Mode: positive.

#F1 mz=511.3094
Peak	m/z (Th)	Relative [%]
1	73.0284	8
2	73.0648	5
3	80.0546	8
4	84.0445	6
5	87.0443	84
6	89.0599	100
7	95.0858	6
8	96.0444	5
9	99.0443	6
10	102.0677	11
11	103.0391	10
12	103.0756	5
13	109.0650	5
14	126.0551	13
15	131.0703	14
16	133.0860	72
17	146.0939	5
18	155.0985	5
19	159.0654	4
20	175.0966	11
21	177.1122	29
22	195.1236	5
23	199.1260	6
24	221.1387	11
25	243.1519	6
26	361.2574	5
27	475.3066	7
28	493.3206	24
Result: Small ions: 133.0860 C6H13O3+, 131.0703 C6H11O3+, 126.0551 C6H8NO2+, 109.0650 C7H9O+, 103.0391 C4H7O3+, 99.0443 C5H7O2+, 96.0444 C5H6NO+, 95.0858 C7H11+, 89.0599 C4H9O2+, 87.0443 C4H7O2+, 84.0445 C4H6NO+, 73.0648 C4H9O+, 73.0284 C3H5O2+. Often a marker: 133.0860 (polyethylene glycol unit), 89.0599 (polyethylene glycol unit); isomers are possible. Formula: undetermined. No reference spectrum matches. Eluted at 4.0 min.

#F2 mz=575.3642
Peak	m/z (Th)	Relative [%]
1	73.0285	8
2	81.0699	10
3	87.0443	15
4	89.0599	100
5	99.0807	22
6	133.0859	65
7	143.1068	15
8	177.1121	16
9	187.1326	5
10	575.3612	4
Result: Ion formula probably C26H55O13+. Likely class: Organooxygen compounds. Eluted at 4.1 min.
Annotated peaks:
575.3612 C26H55O13+ precursor
187.1326 C10H19O3+
177.1121 C8H17O4+
143.1068 C8H15O2+
133.0859 C6H13O3+
99.0807 C6H11O+
89.0599 C4H9O2+
87.0443 C4H7O2+
81.0699 C6H9+
73.0285 C3H5O2+

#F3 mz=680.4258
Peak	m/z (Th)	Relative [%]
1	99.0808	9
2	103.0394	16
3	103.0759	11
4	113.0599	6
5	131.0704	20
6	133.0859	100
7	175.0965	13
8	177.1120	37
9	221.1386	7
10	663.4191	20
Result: Small ions: 133.0859 C6H13O3+, 131.0704 C6H11O3+, 113.0599 C6H9O2+, 103.0759 C5H11O2+, 103.0394 C4H7O3+, 99.0808 C6H11O+. Often a marker: 133.0859 (polyethylene glycol unit); isomers are possible. Tentative formulas, best first: C33H62NO13+, score 0.11. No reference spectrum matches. Eluted at 4.4 min.

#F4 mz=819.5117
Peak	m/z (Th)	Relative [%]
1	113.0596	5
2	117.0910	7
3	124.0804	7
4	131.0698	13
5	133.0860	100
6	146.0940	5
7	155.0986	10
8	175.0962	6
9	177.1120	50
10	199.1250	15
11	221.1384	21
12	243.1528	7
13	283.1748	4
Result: Small ions: 133.0860 C6H13O3+, 117.0910 C6H13O2+. Often a marker: 133.0860 (polyethylene glycol unit); isomers are possible. Formula: undetermined. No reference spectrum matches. Eluted at 4.5 min.

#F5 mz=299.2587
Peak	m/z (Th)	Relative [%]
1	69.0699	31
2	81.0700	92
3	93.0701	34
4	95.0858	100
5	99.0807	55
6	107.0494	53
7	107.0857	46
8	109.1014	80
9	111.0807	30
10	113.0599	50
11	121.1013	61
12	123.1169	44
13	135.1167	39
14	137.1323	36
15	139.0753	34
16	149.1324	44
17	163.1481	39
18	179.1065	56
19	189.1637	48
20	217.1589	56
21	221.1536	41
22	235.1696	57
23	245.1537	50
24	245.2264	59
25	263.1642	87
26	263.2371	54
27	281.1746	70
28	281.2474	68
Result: Losses from the precursor: H2O to 281.2474, 2 H2O to 263.2371, 3 H2O to 245.2264. Small ions: 137.1323 C10H17+, 123.1169 C9H15+, 113.0599 C6H9O2+, 111.0807 C7H11O+, 109.1014 C8H13+, 99.0807 C6H11O+, 95.0858 C7H11+, 93.0701 C7H9+, 81.0700 C6H9+, 69.0699 C5H9+. Formula: undetermined. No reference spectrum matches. Eluted at 4.8 min.

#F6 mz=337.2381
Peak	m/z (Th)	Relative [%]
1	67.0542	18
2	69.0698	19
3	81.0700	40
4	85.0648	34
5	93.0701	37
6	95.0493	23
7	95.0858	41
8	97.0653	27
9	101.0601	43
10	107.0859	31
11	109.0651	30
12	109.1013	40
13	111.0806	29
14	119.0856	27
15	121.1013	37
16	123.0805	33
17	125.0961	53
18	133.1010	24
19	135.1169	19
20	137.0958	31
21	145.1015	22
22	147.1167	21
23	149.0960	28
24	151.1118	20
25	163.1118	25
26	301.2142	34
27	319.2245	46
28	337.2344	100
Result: Small ions: 163.1118 C11H15O+, 151.1118 C10H15O+, 147.1167 C11H15+, 145.1015 C11H13+, 135.1169 C10H15+, 133.1010 C10H13+, 125.0961 C8H13O+, 123.0805 C8H11O+, 121.1013 C9H13+, 119.0856 C9H11+, 111.0806 C7H11O+, 109.1013 C8H13+, 109.0651 C7H9O+, 107.0859 C8H11+, 101.0601 C5H9O2+, 97.0653 C6H9O+, 95.0858 C7H11+, 95.0493 C6H7O+, 93.0701 C7H9+, 85.0648 C5H9O+, 81.0700 C6H9+, 69.0698 C5H9+, 67.0542 C5H7+. Formula: undetermined. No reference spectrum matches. Eluted at 4.9 min.

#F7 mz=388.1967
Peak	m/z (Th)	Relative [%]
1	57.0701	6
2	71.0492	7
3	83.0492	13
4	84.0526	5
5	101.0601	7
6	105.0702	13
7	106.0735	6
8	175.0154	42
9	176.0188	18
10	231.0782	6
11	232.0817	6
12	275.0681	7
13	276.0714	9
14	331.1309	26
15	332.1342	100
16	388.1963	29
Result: Losses from the precursor: C4H8 to 332.1342. Small ions: 105.0702 C8H9+, 101.0601 C5H9O2+, 83.0492 C5H7O+, 71.0492 C4H7O+, 57.0701 C4H9+. Formula: undetermined. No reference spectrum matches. Eluted at 6.8 min.

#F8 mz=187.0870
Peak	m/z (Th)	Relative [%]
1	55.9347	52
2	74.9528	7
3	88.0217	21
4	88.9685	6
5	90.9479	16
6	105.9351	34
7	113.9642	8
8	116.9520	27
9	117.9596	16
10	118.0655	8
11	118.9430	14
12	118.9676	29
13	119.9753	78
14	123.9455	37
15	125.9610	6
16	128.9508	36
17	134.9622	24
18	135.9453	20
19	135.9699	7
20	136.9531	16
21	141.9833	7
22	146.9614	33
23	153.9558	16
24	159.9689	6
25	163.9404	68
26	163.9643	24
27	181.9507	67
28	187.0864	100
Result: Ion formula probably C11H11N2O+. The call may need more than this one scan. Much of the strong signal is not assigned to this ion. Eluted at 14.5 min.

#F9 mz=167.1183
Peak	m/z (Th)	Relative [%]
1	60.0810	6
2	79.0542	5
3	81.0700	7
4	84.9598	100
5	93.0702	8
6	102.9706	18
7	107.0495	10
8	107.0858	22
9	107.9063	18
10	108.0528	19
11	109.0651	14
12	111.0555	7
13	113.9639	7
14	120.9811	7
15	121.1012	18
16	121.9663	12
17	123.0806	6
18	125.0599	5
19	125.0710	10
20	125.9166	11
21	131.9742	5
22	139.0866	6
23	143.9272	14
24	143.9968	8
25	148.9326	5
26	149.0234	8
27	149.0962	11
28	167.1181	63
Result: Ion formula probably C9H15N2O+. Eluted at 14.5 min.

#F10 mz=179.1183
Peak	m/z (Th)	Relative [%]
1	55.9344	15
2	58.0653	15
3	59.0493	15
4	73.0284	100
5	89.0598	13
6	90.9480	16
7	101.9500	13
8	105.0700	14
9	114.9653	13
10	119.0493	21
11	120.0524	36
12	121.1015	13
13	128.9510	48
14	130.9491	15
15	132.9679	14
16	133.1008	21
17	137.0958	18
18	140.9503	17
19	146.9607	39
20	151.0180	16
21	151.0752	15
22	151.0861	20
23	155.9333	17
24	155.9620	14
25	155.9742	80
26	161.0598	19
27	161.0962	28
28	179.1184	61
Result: Ion formula probably C10H15N2O+. Eluted at 14.6 min.

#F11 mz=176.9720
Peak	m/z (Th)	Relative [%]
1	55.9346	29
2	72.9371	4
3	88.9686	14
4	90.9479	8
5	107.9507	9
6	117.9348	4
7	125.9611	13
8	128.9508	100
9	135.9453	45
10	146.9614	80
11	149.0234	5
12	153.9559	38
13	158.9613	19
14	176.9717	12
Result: Likely inorganic or metal-containing ion. Eluted at 15.0 min.

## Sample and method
Organism listed for the study: Cyanobacteria
Instrument: Q Exactive
Preparation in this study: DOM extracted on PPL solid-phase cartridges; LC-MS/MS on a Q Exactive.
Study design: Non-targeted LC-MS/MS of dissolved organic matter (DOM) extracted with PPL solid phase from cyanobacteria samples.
Extract: PPL solid phase extraction
Material: dissolved organic matter PPL extract
Study: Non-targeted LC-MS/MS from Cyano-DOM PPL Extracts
